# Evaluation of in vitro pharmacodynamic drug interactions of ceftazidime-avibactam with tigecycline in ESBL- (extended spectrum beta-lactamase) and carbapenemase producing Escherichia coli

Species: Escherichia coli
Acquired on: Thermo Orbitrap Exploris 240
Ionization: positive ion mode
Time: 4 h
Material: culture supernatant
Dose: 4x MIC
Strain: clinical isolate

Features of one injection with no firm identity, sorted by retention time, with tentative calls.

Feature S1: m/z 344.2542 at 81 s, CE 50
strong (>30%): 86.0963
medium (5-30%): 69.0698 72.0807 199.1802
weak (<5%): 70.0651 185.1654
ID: [M+H]+ of C17H33N3O4; a weak lead is Leu-Ile-Val, CCC(C)C(NC(=O)C(N)CC(C)C)C(=O)NC(C(=O)O)C(C)C or something close to it.
Annotated peaks: 199.1802 = C11H23N2O+; 185.1654 = C10H21N2O+; 86.0963 = C5H12N+; 72.0807 = C4H10N+; 69.0698 = C5H9+
Ranked candidates for C17H33N3O4 [M+H]+: Ile-Ile-Val, CCC(C)C(N)C(=O)NC(C(=O)NC(C(=O)O)C(C)C)C(C)CC (18%); Leu-Ile-Val, CCC(C)C(NC(=O)C(N)CC(C)C)C(=O)NC(C(=O)O)C(C)C (7%); Ile-Leu-Val, CCC(C)C(N)C(=O)NC(CC(C)C)C(=O)NC(C(=O)O)C(C)C (7%); Leu-Leu-Val, CC(C)CC(N)C(=O)NC(CC(C)C)C(=O)NC(C(=O)O)C(C)C (5%); other (63%)

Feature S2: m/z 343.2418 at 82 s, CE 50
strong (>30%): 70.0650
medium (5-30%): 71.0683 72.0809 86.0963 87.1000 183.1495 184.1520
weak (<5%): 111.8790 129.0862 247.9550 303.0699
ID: [M+H]+ of C17H31N3O4; a weak lead is diprotin A, CCC(C)C(N)C(=O)N1CCCC1C(=O)NC(C(=O)O)C(C)CC or something close to it. Likely class: Carboxylic acids and derivatives. What was isolated is the M+1 isotope of that ion.

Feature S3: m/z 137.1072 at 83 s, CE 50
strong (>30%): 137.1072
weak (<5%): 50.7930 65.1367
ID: Composition C8H13N2+; not identified further. This scan alone may not settle the call.

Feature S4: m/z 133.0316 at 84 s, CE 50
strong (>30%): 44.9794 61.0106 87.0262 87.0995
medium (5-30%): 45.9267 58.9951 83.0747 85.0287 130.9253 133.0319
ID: Likely formula C5H8O2S ([M+H]+, ion C5H9O2S+).
Annotated peaks: 133.0319 = C5H9O2S+ (precursor); 87.0262 = C4H7S+ loss of CH2O2; 85.0287 = C4H5O2+ loss of CH4S; 61.0106 = C2H5S+ loss of C3H4O2; 58.9951 = C2H3S+ loss of C3H6O2; 44.9794 = CHS+ loss of C4H8O2
Ranked candidates for C5H8O2S [M+H]+: 3-methylsulfanyloxolan-2-one, CSC1CCOC1=O (19%); other (81%)

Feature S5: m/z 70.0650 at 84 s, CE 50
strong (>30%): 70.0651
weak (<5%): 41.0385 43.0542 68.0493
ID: Composition C4H8N+; not identified further. Possibly formed in the source.
Annotated peaks: 70.0651 = C4H8N+ (precursor); 43.0542 = C3H7+ loss of HCN; 41.0385 = C3H5+ loss of CH3N

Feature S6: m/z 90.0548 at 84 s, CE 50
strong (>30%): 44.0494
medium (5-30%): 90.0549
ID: Likely formula C3H7NO2 ([M+H]+, ion C3H8NO2+). This scan alone may not settle the call.
Annotated peaks: 90.0549 = C3H8NO2+ (precursor); 44.0494 = C2H6N+ loss of CH2O2
Ranked candidates for C3H7NO2 [M+H]+: Alanine, CC(N)C(=O)O (46%); Sarcosine, CNCC(=O)O (12%); other (42%)

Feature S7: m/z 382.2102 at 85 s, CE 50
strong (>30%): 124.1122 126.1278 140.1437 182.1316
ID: [M+K]+ of C17H33N3O4; a weak lead is Leu-Ile-Val, CCC(C)C(NC(=O)C(N)CC(C)C)C(=O)NC(C(=O)O)C(C)C or something close to it. This ion alone may not settle the call.
Annotated peaks: 140.1437 = C9H18N+; 126.1278 = C8H16N+; 124.1122 = C8H14N+

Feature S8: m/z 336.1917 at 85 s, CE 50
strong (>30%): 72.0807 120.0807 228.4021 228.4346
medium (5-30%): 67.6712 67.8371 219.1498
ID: Likely formula C17H25N3O4 ([M+H]+, ion C17H26N3O4+).
Annotated peaks: 219.1498 = C13H19N2O+; 120.0807 = C8H10N+; 72.0807 = C4H10N+
Ranked candidates for C17H25N3O4 [M+H]+: Phe-Val-Ala, CC(NC(=O)C(NC(=O)C(N)Cc1ccccc1)C(C)C)C(=O)O (12%); Val-Phe-Ala, CC(NC(=O)C(Cc1ccccc1)NC(=O)C(N)C(C)C)C(=O)O (8%); other (80%)

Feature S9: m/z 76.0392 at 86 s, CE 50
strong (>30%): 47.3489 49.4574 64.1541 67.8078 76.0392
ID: Tentative composition C2H6NO2+. This scan alone may not settle the call. Some main peaks are unassigned, so the spectrum may be mixed.

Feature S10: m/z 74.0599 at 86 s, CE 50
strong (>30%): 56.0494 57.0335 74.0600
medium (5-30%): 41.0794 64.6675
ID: Likely formula C3H7NO ([M+H]+, ion C3H8NO+).
Annotated peaks: 74.0600 = C3H8NO+ (precursor); 57.0335 = C3H5O+ loss of NH3; 56.0494 = C3H6N+ loss of H2O
Ranked candidates for C3H7NO [M+H]+: Aminoacetone, CC(=O)CN (39%); Propanamide, CCC(N)=O (9%); 2-aminoprop-2-en-1-ol, C=C(N)CO (3%); other (49%)

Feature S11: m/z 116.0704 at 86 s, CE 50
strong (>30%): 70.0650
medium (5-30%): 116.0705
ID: Proline, O=C(O)C1CCCN1; C5H9NO2, [M+H]+. No standard was run. This scan alone may not settle the call.
Annotated peaks: 116.0705 = C5H10NO2+ (precursor); 70.0650 = C4H8N+ pyrrolinium (proline/pyrrolidine immonium)
Ranked candidates for C5H9NO2 [M+H]+: Proline, O=C(O)C1CCCN1 (90%); other (10%)

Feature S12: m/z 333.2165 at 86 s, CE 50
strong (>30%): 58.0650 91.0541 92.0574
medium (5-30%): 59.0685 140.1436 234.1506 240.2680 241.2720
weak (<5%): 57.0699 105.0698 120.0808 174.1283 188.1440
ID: Tentative composition C19H29N2O3+. The spectrum may be mixed.
Annotated peaks: 188.1440 = C13H18N+; 140.1436 = C9H18N+; 105.0698 = C8H9+; 91.0541 = C7H7+; 58.0650 = C3H8N+

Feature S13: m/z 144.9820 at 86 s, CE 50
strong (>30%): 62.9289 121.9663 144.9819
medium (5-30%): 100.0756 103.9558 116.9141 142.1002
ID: Likely inorganic or metal-containing ion. This scan alone may not settle the call.

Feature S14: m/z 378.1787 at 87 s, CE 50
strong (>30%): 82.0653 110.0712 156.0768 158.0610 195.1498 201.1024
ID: Likely formula C17H29N3O4 ([M+K]+, ion C17H29KN3O4+). This ion alone may not settle the call.
Annotated peaks: 201.1024 = C12H13N2O+; 195.1498 = C11H19N2O+; 156.0768 = C6H10N3O2+; 110.0712 = C5H8N3+; 82.0653 = C5H8N+

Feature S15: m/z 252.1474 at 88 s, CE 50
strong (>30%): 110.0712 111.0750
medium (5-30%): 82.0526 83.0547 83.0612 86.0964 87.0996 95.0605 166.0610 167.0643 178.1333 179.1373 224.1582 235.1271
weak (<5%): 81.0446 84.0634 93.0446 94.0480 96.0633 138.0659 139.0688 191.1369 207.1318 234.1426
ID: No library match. No confident formula. Fragments with one fitting formula: 110.0712 C5H8N3+, 95.0605 C5H7N2+, 86.0964 C5H12N+. The spectrum may be mixed.

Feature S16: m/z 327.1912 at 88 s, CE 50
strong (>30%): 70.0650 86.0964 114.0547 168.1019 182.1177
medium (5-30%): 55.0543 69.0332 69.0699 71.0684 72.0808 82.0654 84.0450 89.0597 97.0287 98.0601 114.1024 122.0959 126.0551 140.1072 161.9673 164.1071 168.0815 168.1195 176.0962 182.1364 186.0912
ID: Tentative composition C16H27N2O5+.
Annotated peaks: 182.1177 = C10H16NO2+; 168.1019 = C9H14NO2+; 168.0815 = C12H10N+; 164.1071 = C10H14NO+; 140.1072 = C8H14NO+; 126.0551 = C6H8NO2+; 122.0959 = C8H12N+; 114.0547 = C5H8NO2+; 98.0601 = C5H8NO+; 97.0287 = C5H5O2+; 89.0597 = C4H9O2+; 86.0964 = C5H12N+; 84.0450 = C4H6NO+; 82.0654 = C5H8N+; 72.0808 = C4H10N+; 70.0650 = C4H8N+; 69.0699 = C5H9+; 69.0332 = C4H5O+; 55.0543 = C4H7+

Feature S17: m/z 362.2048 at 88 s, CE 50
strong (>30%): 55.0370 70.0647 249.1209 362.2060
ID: Tentative composition C17H29N3NaO4+.
Annotated peaks: 362.2060 = C17H29N3NaO4+ (precursor); 249.1209 = C11H18N2NaO3+; 70.0647 = C4H8N+

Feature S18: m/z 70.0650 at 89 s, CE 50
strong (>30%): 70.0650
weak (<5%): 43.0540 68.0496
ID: Composition C4H8N+; not identified further.
Annotated peaks: 70.0650 = C4H8N+ (precursor); 43.0540 = C3H7+ loss of HCN

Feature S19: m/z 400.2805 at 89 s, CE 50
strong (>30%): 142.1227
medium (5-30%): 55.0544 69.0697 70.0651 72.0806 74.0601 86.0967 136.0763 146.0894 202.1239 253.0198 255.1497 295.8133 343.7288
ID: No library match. Ranked ion formulas (unconfirmed): C20H38N3O5+ (63% of fragment height). The first would be C20H37N3O5 as [M+H]+. If C20H38N3O5+: assigned ions: 142.1227 C8H16NO+, 136.0763 C8H10NO+, 86.0967 C5H12N+, 74.0601 C3H8NO+, 72.0806 C4H10N+, 70.0651 C4H8N+, 69.0697 C5H9+, 55.0544 C4H7+.
